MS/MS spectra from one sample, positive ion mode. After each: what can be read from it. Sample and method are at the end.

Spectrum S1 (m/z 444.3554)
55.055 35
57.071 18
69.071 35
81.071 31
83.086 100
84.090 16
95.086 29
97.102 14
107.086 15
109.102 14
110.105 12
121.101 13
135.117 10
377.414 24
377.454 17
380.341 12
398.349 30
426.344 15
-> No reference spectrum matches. No formula scored well. Losses from the precursor: H2O to 426.344, CH2O2 to 398.349, CH2O2 + H2O to 380.341. Small ions: 109.102 C8H13+, 107.086 C8H11+, 97.102 C7H13+, 95.086 C7H11+, 83.086 C6H11+, 81.071 C6H9+, 69.071 C5H9+, 57.071 C4H9+, 55.055 C4H7+. RT 6.8 min.

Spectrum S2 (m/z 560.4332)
81.071 6 C6H9+
85.066 6 C5H9O+
95.050 6 C6H7O+
95.086 25 C7H11+
107.086 6 C8H11+
109.102 14 C8H13+
113.060 56 C6H9O2+
121.102 13
123.117 6 C9H15+
133.102 7
217.195 6 C16H25+
323.274 6 C24H35+
325.290 15 C24H37+
377.450 10
437.343 100
497.366 35 C32H49O4+ loss of C2H9NO
519.345 7
542.427 8
-> Ion formula probably C34H58NO5+. RT 6.7 min.

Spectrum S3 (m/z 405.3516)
69.071 9 C5H9+
81.071 10 C6H9+
95.086 18 C7H11+
107.086 12 C8H11+
109.102 13 C8H13+
119.086 14 C9H11+
121.101 12
123.117 8 C9H15+
133.101 13
145.102 9 C11H13+
159.117 10 C12H15+
161.133 30 C12H17+
173.133 10 C13H17+
175.148 9 C13H19+
267.211 8 C20H27+ loss of C10H18
269.227 15 C20H29+ loss of C10H16
281.227 9 C21H29+ loss of C9H16
405.352 100 C30H45+ precursor
-> Ion formula C30H45+; adduct and structure open. This scan alone may not settle the call. RT 7.1 min.
Structure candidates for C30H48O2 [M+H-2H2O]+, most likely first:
Ganodermadiol, CC(=CCCC(C)C1CCC2(C)C3=CCC4C(C)(CCC(O)C4(C)C)C3=CCC12C)CO, p=10%
other, p=90%

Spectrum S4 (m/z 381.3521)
67.055 8 C5H7+
69.071 11 C5H9+
81.071 21 C6H9+
93.070 7 C7H9+
95.086 19 C7H11+
97.102 8 C7H13+
105.070 16 C8H9+
107.086 14 C8H11+
109.102 15 C8H13+
119.086 9 C9H11+
133.101 16
145.102 30 C11H13+
147.117 17
159.117 20 C12H15+
161.133 8 C12H17+
173.133 8 C13H17+
241.195 10 C18H25+ loss of C10H20
381.352 100 C28H45+ precursor
-> C28H45+; most likely C28H48O2 as [M+H-2H2O]+. No structure assigned. Likely class: Steroids and steroid derivatives. RT 6.9 min.

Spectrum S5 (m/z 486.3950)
69.071 17 C5H9+
71.086 13 C5H11+
81.071 22 C6H9+
95.086 29 C7H11+
107.086 17 C8H11+
109.102 19 C8H13+
123.117 15 C9H15+
133.102 15
135.117 14
145.101 19 C11H13+
147.117 19
159.117 24 C12H15+
161.133 14 C12H17+
381.352 47 C28H45+ loss of C3H7NO3
399.362 46 C28H47O+ loss of C3H5NO2
409.347 24 C29H45O+ loss of C2H7NO2
427.358 100 C29H47O2+ loss of C2H5NO
445.369 71 C29H49O3+ loss of C2H3N
-> Ion formula probably C31H52NO3+. RT 6.9 min.

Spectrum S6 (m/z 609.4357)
69.034 5 C4H5O+
81.071 5 C6H9+
95.086 5 C7H11+
107.086 14 C8H11+
109.065 4 C7H9O+
109.102 5 C8H13+
121.101 9
133.101 100
135.081 9 C9H11O+
137.096 54 C9H13O+
147.117 3
149.133 13 C11H17+
151.112 4 C10H15O+
163.149 4
173.133 8 C13H17+
191.143 51 C13H19O+
209.154 21 C13H21O2+
430.378 4
-> C35H61O8+; most likely C35H60O8 as [M+H]+. No structure assigned. This scan alone may not settle the call. RT 6.6 min.

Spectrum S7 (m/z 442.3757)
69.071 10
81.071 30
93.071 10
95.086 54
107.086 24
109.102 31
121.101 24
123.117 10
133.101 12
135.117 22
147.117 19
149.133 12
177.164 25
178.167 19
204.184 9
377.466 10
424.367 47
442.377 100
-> Ion formula C30H49O2+; adduct and structure open. Likely class: Prenol lipids. The selected precursor is its M+1 isotope peak. RT 6.6 min.

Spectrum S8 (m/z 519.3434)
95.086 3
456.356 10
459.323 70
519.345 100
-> Ion formula probably C34H47O4+. May be an in-source fragment. RT 6.6 min.

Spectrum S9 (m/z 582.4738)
55.055 23 C4H7+
67.055 36 C5H7+
79.055 41 C6H7+
81.071 33 C6H9+
91.055 23 C7H7+
93.071 46 C7H9+
95.087 23 C7H11+
97.102 37 C7H13+
107.087 38 C8H11+
109.102 22 C8H13+
119.086 41 C9H11+
121.102 27
125.097 27 C8H13O+
131.086 25 C10H11+
135.081 29 C9H11O+
189.114 27 C9H17O4+
273.186 36 C18H25O2+
291.196 100 C18H27O3+
-> C34H64NO6+; most likely C34H60O6 as [M+NH4]+. No structure assigned. RT 7.1 min.

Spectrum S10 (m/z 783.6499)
55.055 14 C4H7+
69.035 5 C4H5O+
69.071 5 C5H9+
81.070 6 C6H9+
83.050 12 C5H7O+
95.086 18 C7H11+
107.086 14 C8H11+
109.102 14 C8H13+
119.086 6 C9H11+
121.102 18
133.102 11
135.117 20
145.101 5 C11H13+
147.117 6
149.133 13 C11H17+
159.117 6 C12H15+
187.149 7 C14H19+
439.358 100 C30H47O2+
-> Ion formula probably C50H87O6+. RT 7.0 min.

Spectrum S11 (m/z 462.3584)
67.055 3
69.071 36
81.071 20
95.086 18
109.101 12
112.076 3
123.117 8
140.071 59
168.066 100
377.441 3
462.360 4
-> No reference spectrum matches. No formula scored well. Small ions: 123.117 C9H15+, 109.101 C8H13+, 95.086 C7H11+, 81.071 C6H9+, 69.071 C5H9+. RT 6.6 min.

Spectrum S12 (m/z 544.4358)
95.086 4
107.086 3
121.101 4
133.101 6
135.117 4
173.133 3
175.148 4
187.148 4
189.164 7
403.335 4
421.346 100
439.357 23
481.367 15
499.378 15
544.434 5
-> Ion formula C34H58NO4+; adduct and structure open. Some main peaks are unassigned, so the spectrum may be mixed. RT 6.9 min.

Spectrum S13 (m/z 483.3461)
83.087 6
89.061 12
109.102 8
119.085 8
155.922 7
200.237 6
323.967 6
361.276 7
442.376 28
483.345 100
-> Ion formula C29H48NaO4+; adduct and structure open. This ion alone may not settle the call. RT 6.8 min.

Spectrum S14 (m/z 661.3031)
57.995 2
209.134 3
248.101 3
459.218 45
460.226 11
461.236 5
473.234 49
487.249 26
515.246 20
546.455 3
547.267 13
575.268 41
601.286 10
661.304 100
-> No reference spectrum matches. No formula scored well. Losses from the precursor: C2H4O2 to 601.286, C6H10O4 to 515.246. RT 6.5 min.

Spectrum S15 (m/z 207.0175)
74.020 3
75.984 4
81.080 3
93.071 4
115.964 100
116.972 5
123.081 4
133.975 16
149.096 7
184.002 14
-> Reads as inorganic or metal-containing ion. RT 6.8 min.

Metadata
Source: Cerbera manghas
Mass spectrometer: Q Exactive
Preparation in this study: Leaves extracted with 100% ethyl acetate, C18 solid phase extraction, reverse phase C18 LC-MS on Q Exactive, positive electrospray ionization.
Material: leaves
Method: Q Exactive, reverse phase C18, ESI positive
Extract: ethyl acetate (100%)
Project: sdiv ecometabolomics toydataset
MassIVE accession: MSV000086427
